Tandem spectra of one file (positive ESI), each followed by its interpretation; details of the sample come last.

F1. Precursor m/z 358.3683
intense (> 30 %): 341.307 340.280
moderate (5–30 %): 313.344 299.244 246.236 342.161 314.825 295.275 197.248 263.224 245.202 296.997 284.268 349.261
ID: Ion formula probably C22H48NO2+. Retention time: 29.8 min.

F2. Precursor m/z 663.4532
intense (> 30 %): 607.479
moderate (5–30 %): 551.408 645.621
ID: Ion formula C42H64O4P+; adduct and structure open. A better scan would help confirm this. Much of the strong signal is not assigned to this ion. Retention time: 29.9 min.

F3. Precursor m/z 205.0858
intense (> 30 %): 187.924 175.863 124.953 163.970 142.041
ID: Ion formula probably C12H13O3+. Retention time: 30.0 min.

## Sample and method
Species: Mus musculus; MERS coronavirus
Instrument: LTQ Orbitrap Velos
Method: lipidomics LC-MS/MS positive mode, LTQ Orbitrap Velos, HSS T3
Strain: C57BL/6J-hDPP4
Time: day 7
Treatment: icMERS-CoV MA1 infection, 5x10^4 pfu
Material: lung
Dose: 5x10^4 pfu
Dataset: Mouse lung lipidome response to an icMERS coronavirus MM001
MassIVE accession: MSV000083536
